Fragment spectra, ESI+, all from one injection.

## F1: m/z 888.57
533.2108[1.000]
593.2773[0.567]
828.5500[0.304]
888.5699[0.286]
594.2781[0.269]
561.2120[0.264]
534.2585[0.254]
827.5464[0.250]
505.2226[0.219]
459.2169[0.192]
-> C55H75N4O6+; most likely C55H74N4O6 as [M+H]+. No structure assigned. Likely class: Tetrapyrroles and derivatives. What was isolated is the M+1 isotope of that ion. Eluted at 10.9 min.

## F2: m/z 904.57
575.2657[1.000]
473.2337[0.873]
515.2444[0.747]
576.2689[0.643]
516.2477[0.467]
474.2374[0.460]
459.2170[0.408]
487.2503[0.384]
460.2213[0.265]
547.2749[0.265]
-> C55H75N4O7+; most likely C55H74N4O7 as [M+H]+. No structure assigned. Likely class: Tetrapyrroles and derivatives. What was isolated is the M+1 isotope of that ion. Eluted at 10.9 min.

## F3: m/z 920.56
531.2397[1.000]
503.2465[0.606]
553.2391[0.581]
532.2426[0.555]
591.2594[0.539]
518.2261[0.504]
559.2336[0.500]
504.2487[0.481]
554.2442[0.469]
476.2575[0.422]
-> C55H75N4O8+; most likely C55H74N4O8 as [M+H]+. No structure assigned. What was isolated is the M+1 isotope of that ion. Eluted at 10.9 min.

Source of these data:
Organism or sample type: Euphorbiaceae
MS platform: Q-Exactive Plus
Preparation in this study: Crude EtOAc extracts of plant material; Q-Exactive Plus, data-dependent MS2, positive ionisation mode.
Extract: ethyl acetate
Setting: New Caledonia
Material: plant crude extract
Method: Q-Exactive Plus, ddMS2, positive mode
Data set: New Caledonian Euphorbiaceae part1
Repository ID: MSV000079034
